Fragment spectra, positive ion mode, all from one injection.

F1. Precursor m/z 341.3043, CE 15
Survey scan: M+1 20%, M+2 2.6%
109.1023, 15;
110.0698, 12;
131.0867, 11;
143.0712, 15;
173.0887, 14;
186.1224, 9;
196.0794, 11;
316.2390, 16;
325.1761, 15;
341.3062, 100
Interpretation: Ion formula C21H41O3+; adduct and structure open. May be an in-source fragment. Elutes at 13.6 min.

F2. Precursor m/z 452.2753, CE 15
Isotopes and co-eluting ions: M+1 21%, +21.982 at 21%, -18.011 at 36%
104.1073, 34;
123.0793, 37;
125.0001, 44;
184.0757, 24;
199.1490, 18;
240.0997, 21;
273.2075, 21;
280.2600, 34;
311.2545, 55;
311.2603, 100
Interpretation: Neutral losses: C2H8NO4P to 311.2603. Ion formula C21H43NO7P+; adduct and structure open. This scan alone may not settle the call. Confidence 0.97. Elutes at 12.4 min.

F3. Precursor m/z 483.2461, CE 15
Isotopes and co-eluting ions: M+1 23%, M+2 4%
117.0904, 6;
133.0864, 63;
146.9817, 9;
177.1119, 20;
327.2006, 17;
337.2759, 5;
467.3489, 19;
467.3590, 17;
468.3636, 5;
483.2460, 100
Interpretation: Ion formula probably C23H41NaO7P+. Another ion of the same compound would help confirm this. Confidence 0.76. Elutes at 12.7 min.

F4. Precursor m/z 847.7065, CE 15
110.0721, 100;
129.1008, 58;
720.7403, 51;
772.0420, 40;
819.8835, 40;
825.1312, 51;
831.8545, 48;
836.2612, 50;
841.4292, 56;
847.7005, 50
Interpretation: No formula scored well. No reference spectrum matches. The spectrum may be mixed. Elutes at 16.1 min.

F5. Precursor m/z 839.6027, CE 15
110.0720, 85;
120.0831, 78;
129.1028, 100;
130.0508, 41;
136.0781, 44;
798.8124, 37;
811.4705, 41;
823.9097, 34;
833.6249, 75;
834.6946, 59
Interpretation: By mass alone: 130.0508 C5H8NO3+, 129.1028 C6H13N2O+. No formula scored well. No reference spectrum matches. The spectrum may be mixed. Elutes at 16.0 min.

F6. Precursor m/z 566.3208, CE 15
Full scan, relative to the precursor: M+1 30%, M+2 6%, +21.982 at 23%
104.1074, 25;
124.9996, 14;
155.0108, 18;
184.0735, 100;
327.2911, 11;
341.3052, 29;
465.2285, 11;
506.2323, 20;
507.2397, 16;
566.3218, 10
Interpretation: By mass alone: 104.1074 C5H14NO+. No formula scored well. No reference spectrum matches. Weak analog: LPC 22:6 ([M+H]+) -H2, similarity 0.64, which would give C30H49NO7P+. Elutes at 12.4 min.

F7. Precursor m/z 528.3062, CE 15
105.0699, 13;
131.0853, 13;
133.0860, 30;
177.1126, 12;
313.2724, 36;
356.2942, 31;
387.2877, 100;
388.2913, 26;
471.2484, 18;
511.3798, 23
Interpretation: Ion formula probably C27H47NO7P+. This scan alone may not settle the call. The spectrum may be mixed. Elutes at 12.7 min.

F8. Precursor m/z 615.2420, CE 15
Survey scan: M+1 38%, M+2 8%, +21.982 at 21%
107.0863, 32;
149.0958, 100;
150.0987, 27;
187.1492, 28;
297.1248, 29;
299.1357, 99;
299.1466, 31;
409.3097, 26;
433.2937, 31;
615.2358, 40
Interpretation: By mass alone: 107.0863 C8H11+. No formula scored well. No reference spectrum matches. Elutes at 11.9 min.

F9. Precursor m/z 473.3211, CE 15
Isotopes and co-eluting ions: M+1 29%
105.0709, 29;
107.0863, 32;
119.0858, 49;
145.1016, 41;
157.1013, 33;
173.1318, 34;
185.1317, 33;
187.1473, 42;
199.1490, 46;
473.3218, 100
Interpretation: By mass alone: 157.1013 C12H13+, 145.1016 C11H13+, 119.0858 C9H11+, 107.0863 C8H11+, 105.0709 C8H9+. No formula scored well. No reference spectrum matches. Elutes at 11.5 min.

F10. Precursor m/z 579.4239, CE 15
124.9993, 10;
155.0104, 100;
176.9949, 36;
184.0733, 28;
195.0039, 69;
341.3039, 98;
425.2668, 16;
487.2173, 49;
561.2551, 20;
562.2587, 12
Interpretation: No formula scored well. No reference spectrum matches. The spectrum may be mixed. Elutes at 14.7 min.

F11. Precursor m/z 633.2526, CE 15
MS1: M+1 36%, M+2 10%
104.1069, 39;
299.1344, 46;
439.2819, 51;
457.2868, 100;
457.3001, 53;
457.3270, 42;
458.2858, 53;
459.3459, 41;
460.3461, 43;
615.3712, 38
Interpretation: By mass alone: 104.1069 C5H14NO+. No formula scored well. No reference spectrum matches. Elutes at 11.6 min.

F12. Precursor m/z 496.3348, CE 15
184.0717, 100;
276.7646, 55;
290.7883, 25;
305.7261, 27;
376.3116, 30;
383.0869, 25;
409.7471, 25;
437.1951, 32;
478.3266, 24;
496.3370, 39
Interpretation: Ion formula probably C24H51NO7P+. This scan alone may not settle the call. Much of the strong signal is not assigned to this ion. The spectrum may be mixed. Elutes at 16.5 min.

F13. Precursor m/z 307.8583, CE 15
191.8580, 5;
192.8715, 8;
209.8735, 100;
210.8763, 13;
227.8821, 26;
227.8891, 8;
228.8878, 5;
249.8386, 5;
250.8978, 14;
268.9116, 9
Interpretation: Likely inorganic or metal-containing ion. Confidence 0.80. The spectrum may be mixed. Elutes at 17.9 min.

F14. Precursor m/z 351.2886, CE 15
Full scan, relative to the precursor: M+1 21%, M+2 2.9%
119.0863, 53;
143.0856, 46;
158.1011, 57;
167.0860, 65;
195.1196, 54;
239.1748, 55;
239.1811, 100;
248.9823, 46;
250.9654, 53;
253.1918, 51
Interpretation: By mass alone: 143.0856 C11H11+, 119.0863 C9H11+. No formula scored well. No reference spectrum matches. Elutes at 14.4 min.

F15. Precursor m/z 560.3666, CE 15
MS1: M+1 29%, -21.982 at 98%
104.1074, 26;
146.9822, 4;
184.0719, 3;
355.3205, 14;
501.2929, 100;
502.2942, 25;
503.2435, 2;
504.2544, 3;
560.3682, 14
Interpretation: Ion formula C27H56NNaO7P+; adduct and structure open. Elutes at 14.4 min.

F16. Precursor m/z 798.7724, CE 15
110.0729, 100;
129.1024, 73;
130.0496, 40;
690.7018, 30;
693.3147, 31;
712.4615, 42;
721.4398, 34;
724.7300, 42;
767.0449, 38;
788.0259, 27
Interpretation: By mass alone: 130.0496 C5H8NO3+. No formula scored well. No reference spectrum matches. The spectrum may be mixed. Elutes at 16.1 min.

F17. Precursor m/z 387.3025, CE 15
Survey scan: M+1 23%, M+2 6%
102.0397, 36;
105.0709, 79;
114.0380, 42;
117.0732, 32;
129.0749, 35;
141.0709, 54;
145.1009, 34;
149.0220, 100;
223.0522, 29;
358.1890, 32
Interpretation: By mass alone: 145.1009 C11H13+, 141.0709 C11H9+, 105.0709 C8H9+. No formula scored well. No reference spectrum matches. Elutes at 14.1 min.

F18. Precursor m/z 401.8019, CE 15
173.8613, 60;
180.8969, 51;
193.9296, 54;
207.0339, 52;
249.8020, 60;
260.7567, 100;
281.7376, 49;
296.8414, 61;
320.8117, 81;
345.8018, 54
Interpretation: No formula scored well. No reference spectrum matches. The spectrum may be mixed. Elutes at 17.2 min.

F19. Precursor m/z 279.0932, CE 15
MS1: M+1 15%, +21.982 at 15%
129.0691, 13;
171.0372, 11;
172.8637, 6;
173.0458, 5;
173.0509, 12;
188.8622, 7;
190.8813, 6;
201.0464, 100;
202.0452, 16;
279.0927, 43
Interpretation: [M+H]+ of C18H15OP; best candidate, uncertain: Triphenylphosphine oxide, O=P(c1ccccc1)(c1ccccc1)c1ccccc1. This scan alone may not settle the call. Confidence 0.54. Elutes at 17.3 min.
Chance of each structure for C18H15OP [M+H]+: Triphenylphosphine oxide, O=P(c1ccccc1)(c1ccccc1)c1ccccc1: 54%; something else: 46%

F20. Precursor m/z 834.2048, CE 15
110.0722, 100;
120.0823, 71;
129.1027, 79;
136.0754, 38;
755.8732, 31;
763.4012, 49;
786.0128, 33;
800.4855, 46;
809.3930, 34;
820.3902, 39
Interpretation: By mass alone: 129.1027 C6H13N2O+. No formula scored well. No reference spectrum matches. The spectrum may be mixed. Elutes at 16.0 min.

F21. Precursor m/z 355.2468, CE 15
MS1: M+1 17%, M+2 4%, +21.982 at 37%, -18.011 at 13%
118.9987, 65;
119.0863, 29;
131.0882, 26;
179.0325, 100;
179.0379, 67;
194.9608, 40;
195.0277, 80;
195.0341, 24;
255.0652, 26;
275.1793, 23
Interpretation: By mass alone: 119.0863 C9H11+. No formula scored well. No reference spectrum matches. Elutes at 11.9 min.

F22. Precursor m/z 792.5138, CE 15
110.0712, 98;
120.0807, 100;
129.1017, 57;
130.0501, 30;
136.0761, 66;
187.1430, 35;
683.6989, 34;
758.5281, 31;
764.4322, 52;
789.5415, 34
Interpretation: Neutral losses: H2S to 758.5281. By mass alone: 136.0761 C8H10NO+, 130.0501 C5H8NO3+, 120.0807 C8H10N+, 110.0712 C5H8N3+. No formula scored well. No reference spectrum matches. The spectrum may be mixed. Elutes at 16.0 min.

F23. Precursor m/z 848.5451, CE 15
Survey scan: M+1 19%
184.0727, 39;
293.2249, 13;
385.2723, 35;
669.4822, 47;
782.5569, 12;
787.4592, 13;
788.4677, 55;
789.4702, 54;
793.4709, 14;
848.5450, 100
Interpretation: No formula scored well. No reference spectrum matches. Elutes at 15.0 min.

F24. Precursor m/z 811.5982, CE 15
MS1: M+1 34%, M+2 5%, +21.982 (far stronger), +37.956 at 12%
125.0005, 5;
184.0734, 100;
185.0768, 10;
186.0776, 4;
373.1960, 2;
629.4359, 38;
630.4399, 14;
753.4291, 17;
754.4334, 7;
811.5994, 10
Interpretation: Likely the lipid PC 38:4 (C46H84NO8P, [M+H]+). What was isolated is the M+1 isotope of that ion. Confidence 0.85. Elutes at 14.0 min.

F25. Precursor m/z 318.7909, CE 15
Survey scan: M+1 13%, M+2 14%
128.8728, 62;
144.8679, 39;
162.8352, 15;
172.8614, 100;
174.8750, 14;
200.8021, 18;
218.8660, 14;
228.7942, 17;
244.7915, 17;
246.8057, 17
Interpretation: Neutral losses: C2H2O3 to 244.7915. No formula scored well. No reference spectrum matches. Elutes at 16.3 min.

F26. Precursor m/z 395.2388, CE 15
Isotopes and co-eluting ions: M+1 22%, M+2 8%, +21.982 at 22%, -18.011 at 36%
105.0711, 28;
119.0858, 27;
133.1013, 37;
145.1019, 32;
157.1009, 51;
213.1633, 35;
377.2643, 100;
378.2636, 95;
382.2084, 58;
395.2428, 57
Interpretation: By mass alone: 157.1009 C12H13+, 145.1019 C11H13+, 133.1013 C10H13+, 119.0858 C9H11+. No formula scored well. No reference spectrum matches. Elutes at 11.8 min.

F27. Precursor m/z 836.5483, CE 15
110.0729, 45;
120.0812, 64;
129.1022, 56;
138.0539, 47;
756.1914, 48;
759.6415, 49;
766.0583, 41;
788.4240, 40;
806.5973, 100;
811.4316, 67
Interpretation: By mass alone: 120.0812 C8H10N+. No formula scored well. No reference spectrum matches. The spectrum may be mixed. Elutes at 11.3 min.

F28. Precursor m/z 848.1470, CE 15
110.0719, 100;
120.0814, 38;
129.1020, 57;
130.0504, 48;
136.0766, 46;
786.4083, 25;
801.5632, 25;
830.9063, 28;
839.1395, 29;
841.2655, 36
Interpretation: By mass alone: 136.0766 C8H10NO+, 130.0504 C5H8NO3+, 120.0814 C8H10N+. No formula scored well. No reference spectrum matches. The spectrum may be mixed. Elutes at 15.9 min.

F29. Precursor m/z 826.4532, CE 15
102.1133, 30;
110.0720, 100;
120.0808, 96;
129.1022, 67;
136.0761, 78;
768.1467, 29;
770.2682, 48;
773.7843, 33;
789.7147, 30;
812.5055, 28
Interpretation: By mass alone: 136.0761 C8H10NO+, 120.0808 C8H10N+. No formula scored well. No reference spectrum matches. The spectrum may be mixed. Elutes at 15.9 min.

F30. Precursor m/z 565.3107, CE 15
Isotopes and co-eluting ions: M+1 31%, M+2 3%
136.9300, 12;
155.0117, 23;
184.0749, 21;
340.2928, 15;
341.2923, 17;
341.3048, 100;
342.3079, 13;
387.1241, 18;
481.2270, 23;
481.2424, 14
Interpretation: Ion formula probably C27H50O10P+. Another ion of the same compound would help confirm this. Elutes at 15.8 min.

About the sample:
MS platform: Waters SYNAPT G2-S
